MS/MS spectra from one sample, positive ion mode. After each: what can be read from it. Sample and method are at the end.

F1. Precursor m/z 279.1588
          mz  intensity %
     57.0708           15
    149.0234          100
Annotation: Tentatively Diisobutyl phthalate, CC(C)COC(=O)c1ccccc1C(=O)OCC(C)C or a related isomer (C16H22O4, [M+H]+). Likely class: Benzene and substituted derivatives. RT 614 s.
Possible structures for C16H22O4 [M+H]+ (probability): Dibutyl phthalate, CCCCOC(=O)c1ccccc1C(=O)OCCCC: 0.30; Diisobutyl phthalate, CC(C)COC(=O)c1ccccc1C(=O)OCC(C)C: 0.14; MEHP, CCCCC(CC)COC(=O)c1ccccc1C(=O)O: 0.06; none of these: 0.50
Annotated peaks: m/z 57.0708 C4H9+; m/z 149.0234 C8H5O3+

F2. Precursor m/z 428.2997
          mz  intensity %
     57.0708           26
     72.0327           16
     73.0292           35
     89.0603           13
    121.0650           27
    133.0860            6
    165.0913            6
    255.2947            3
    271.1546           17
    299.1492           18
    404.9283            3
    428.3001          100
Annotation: C23H42NO6+; most likely C23H38O6 as [M+NH4]+. No structure assigned. RT 614 s.
Possible structures for C23H38O6 [M+NH4]+ (probability): CC(C)(C)CC(C)(C)c1ccc(OCCOCCOCCOCCOC=O)cc1 (in silico): 0.19; none of these: 0.81
Annotated peaks: m/z 57.0708 C4H9+; m/z 73.0292 C3H5O2+; m/z 121.0650 C8H9O+; m/z 165.0913 C10H13O2+; m/z 271.1546 C14H23O5+; m/z 299.1492 C15H23O6+; m/z 428.3001 C23H42NO6+ precursor

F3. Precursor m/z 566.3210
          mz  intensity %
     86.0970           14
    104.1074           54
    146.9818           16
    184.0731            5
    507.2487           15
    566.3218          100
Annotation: A weak lead: LPC 20:4, C28H50NO7P, [M+Na]+. RT 614 s.
Annotated peaks: m/z 86.0970 C5H12N+; m/z 104.1074 C5H14NO+; m/z 146.9818 C2H5NaO4P+; m/z 507.2487 C25H41NaO7P+; m/z 566.3218 C28H50NNaO7P+ precursor

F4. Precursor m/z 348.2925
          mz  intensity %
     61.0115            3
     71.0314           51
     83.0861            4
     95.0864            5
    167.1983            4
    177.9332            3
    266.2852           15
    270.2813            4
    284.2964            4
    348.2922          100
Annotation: By mass alone: 95.0864 C7H11+, 83.0861 C6H11+. No confident formula. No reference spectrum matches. RT 615 s.

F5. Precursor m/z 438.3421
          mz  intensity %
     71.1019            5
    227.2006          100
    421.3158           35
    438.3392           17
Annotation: [M+NH4]+ of C22H44O7; probably CCCCCCCCCCCC(=O)OCCOCCOCCOCCOCCO or a near isomer. Likely class: Fatty Acyls. RT 616 s.
Possible structures for C22H44O7 [M+NH4]+ (probability): CCCCCCCCCCCC(=O)OCCOCCOCCOCCOCCO: 0.74; none of these: 0.26
Annotated peaks: m/z 227.2006 C14H27O2+; m/z 438.3392 C22H48NO7+ precursor

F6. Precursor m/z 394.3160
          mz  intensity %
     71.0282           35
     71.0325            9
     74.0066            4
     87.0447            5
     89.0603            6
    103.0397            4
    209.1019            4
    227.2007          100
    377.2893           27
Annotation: Ion formula probably C20H44NO6+. Some main peaks are unassigned, so the spectrum may be mixed. RT 616 s.

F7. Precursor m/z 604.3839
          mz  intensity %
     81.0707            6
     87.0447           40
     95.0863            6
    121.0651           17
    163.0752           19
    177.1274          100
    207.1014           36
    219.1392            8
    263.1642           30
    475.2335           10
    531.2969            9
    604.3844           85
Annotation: Likely Cc1cc(CCC(=O)OCCOCCOCCOC(=O)CCc2cc(C)c(O)c(C(C)(C)C)c2)cc(C(C)(C)C)c1O (C34H50O8, [M+NH4]+). Likely class: Benzene and substituted derivatives. RT 617 s.
Possible structures for C34H50O8 [M+NH4]+ (probability): Cc1cc(CCC(=O)OCCOCCOCCOC(=O)CCc2cc(C)c(O)c(C(C)(C)C)c2)cc(C(C)(C)C)c1O: 0.83; none of these: 0.17
Annotated peaks: m/z 81.0707 C6H9+; m/z 87.0447 C4H7O2+; m/z 95.0863 C7H11+; m/z 121.0651 C8H9O+; m/z 163.0752 C10H11O2+; m/z 177.1274 C12H17O+ from *Cc1cc(C)c(O)c(C(C)(C)C)c1; m/z 219.1392 C14H19O2+ from *C(=O)CCc1cc(C)c(O)c(C(C)(C)C)c1; m/z 263.1642 C16H23O3+ from *CCOC(=O)CCc1cc(C)c(O)c(C(C)(C)C)c1; m/z 475.2335 C26H35O8+; m/z 531.2969 C30H43O8+; m/z 604.3844 C34H54NO8+ precursor

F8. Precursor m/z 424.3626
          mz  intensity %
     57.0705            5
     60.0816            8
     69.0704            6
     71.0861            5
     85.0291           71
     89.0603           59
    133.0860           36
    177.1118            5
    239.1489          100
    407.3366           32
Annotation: [M+NH4]+ of C22H46O6; probably Laureth-5, CCCCCCCCCCCCOCCOCCOCCOCCOCCO or a near isomer. Likely class: Organooxygen compounds. RT 617 s.
Possible structures for C22H46O6 [M+NH4]+ (probability): Laureth-5, CCCCCCCCCCCCOCCOCCOCCOCCOCCO: 0.36; none of these: 0.64
Annotated peaks: m/z 57.0705 C4H9+; m/z 69.0704 C5H9+; m/z 71.0861 C5H11+; m/z 85.0291 C4H5O2+; m/z 239.1489 C10H23O6+; m/z 407.3366 C22H47O6+

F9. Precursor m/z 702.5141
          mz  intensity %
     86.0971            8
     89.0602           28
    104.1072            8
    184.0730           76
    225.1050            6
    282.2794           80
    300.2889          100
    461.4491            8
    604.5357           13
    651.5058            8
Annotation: By mass alone: 104.1072 C5H14NO+, 89.0602 C4H9O2+, 86.0971 C5H12N+. Possible markers: 89.0602 (polyethylene glycol unit). No confident formula. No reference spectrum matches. RT 618 s.

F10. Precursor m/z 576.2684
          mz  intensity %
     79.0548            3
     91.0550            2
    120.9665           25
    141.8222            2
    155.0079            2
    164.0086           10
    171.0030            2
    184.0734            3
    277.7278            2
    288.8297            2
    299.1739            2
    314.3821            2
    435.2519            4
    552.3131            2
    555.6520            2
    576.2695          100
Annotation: Precursor loses C2H8NO4P to 435.2519. By mass alone: 91.0550 C7H7+, 79.0548 C6H7+. No confident formula. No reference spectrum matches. RT 618 s.

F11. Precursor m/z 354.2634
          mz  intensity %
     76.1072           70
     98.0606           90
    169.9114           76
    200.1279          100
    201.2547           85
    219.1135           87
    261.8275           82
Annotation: Ion formula probably C20H36NO4+. RT 620 s.

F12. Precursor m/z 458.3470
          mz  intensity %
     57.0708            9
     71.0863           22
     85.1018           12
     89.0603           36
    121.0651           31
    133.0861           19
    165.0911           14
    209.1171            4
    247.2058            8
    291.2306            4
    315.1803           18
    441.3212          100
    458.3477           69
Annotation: Tentatively CCCCCCC(C)(C)c1ccc(OCCOCCOCCOCCOCCO)cc1 or a related isomer (C25H44O6, [M+NH4]+). Likely class: Benzene and substituted derivatives. RT 621 s.
Possible structures for C25H44O6 [M+NH4]+ (probability): CCCCCCC(C)(C)c1ccc(OCCOCCOCCOCCOCCO)cc1: 0.40; CCCCCCCCCc1ccc(OCCOCCOCCOCCOCCO)cc1: 0.12; CCC(C)CCC(CC)c1ccc(OCCOCCOCCOCCOCCO)cc1: 0.03; none of these: 0.45
Annotated peaks: m/z 57.0708 C4H9+; m/z 71.0863 C5H11+; m/z 85.1018 C6H13+; m/z 121.0651 C8H9O+; m/z 165.0911 C10H13O2+; m/z 209.1171 C12H17O3+; m/z 247.2058 C17H27O+; m/z 315.1803 C16H27O6+; m/z 441.3212 C25H45O6+; m/z 458.3477 C25H48NO6+ precursor

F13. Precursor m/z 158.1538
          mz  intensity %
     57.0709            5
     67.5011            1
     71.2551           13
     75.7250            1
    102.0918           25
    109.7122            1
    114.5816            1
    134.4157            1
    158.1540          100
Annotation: C9H20NO+; most likely C9H19NO as [M+H]+. No structure assigned. RT 622 s.
Annotated peaks: m/z 57.0709 C4H9+; m/z 102.0918 C5H12NO+; m/z 158.1540 C9H20NO+ precursor

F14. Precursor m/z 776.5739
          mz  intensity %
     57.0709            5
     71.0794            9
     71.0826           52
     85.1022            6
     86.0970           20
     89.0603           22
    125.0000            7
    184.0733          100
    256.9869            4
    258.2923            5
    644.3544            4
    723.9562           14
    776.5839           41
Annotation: By mass alone: 89.0603 C4H9O2+, 86.0970 C5H12N+, 85.1022 C6H13+. Possible markers: 89.0603 (polyethylene glycol unit). No confident formula. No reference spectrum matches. RT 622 s.

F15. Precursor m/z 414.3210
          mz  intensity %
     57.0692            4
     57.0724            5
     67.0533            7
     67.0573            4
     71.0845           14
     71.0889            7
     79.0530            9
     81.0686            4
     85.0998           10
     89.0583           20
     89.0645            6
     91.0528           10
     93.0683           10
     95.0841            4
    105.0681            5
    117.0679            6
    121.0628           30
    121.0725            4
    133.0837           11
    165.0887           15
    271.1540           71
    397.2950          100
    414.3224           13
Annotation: C23H44NO5+; most likely C23H40O5 as [M+NH4]+. No structure assigned. A better scan would help confirm this. RT 623 s.
Possible structures for C23H40O5 [M+NH4]+ (probability): CCCCCCC(C)(C)c1ccc(OCCOCCOCCOCCO)cc1: 0.37; nonoxynol 4, CCCCCCCCCc1ccc(OCCOCCOCCOCCO)cc1: 0.09; none of these: 0.54
Annotated peaks: m/z 57.0692 C4H9+; m/z 271.1540 C14H23O5+; m/z 397.2950 C23H41O5+; m/z 414.3224 C23H44NO5+ precursor

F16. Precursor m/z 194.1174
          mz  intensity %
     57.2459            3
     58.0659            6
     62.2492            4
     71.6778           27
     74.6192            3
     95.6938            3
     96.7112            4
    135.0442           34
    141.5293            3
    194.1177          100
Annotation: Tentatively (4-carboxyphenyl)methyl-trimethylazanium, C[N+](C)(C)Cc1ccc(C(=O)O)cc1 or a related isomer (C11H16NO2, [M]+). RT 624 s.
Possible structures for C11H16NO2 [M]+ (probability): (4-carboxyphenyl)methyl-trimethylazanium, C[N+](C)(C)Cc1ccc(C(=O)O)cc1: 0.35; (3-carboxyphenyl)methyl-trimethylazanium, C[N+](C)(C)Cc1cccc(C(=O)O)c1: 0.06; none of these: 0.59
Annotated peaks: m/z 58.0659 C3H8N+; m/z 135.0442 C8H7O2+; m/z 194.1177 C11H16NO2+ precursor

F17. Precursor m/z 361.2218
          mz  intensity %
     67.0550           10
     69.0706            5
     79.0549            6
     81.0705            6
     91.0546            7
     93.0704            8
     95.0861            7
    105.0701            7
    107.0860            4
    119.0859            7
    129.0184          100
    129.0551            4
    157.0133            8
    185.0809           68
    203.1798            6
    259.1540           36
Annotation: Likely Tributyl citrate, CCCCOC(=O)CC(O)(CC(=O)OCCCC)C(=O)OCCCC (C18H32O7, [M+H]+). Likely class: Carboxylic acids and derivatives. RT 624 s.
Possible structures for C18H32O7 [M+H]+ (probability): Tributyl citrate, CCCCOC(=O)CC(O)(CC(=O)OCCCC)C(=O)OCCCC: 0.83; none of these: 0.17
Annotated peaks: m/z 67.0550 C5H7+; m/z 69.0706 C5H9+; m/z 79.0549 C6H7+; m/z 81.0705 C6H9+; m/z 91.0546 C7H7+; m/z 93.0704 C7H9+; m/z 95.0861 C7H11+; m/z 105.0701 C8H9+; m/z 107.0860 C8H11+; m/z 119.0859 C9H11+; m/z 129.0184 C5H5O4+; m/z 129.0551 C6H9O3+; m/z 157.0133 C6H5O5+; m/z 185.0809 C9H13O4+; m/z 203.1798 C15H23+; m/z 259.1540 C13H23O5+

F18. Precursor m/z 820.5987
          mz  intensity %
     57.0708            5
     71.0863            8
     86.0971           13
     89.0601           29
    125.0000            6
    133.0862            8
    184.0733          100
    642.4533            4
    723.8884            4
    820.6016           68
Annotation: By mass alone: 133.0862 C6H13O3+, 89.0601 C4H9O2+, 86.0971 C5H12N+, 71.0863 C5H11+, 57.0708 C4H9+. Possible markers: 89.0601 (polyethylene glycol unit). No confident formula. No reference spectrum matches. RT 624 s.

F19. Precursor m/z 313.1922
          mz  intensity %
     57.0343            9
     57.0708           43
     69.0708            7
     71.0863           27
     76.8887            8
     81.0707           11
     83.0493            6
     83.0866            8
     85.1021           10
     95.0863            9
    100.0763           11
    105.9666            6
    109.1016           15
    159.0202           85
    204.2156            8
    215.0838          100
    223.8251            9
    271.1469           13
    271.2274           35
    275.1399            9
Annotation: Ion formula probably C17H30O3P+. A better scan would help confirm this. RT 626 s.
Annotated peaks: m/z 57.0708 C4H9+; m/z 69.0708 C5H9+; m/z 71.0863 C5H11+; m/z 81.0707 C6H9+; m/z 83.0866 C6H11+; m/z 85.1021 C6H13+; m/z 95.0863 C7H11+; m/z 109.1016 C8H13+; m/z 159.0202 C6H8O3P+; m/z 215.0838 C10H16O3P+; m/z 271.1469 C14H24O3P+

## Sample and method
Organism: Mus musculus
MS platform: Q Exactive
Extract: chloroform lipid extract, 3x diluted
Material: whole brain
Method: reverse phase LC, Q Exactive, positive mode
Genotype: wild type
Study: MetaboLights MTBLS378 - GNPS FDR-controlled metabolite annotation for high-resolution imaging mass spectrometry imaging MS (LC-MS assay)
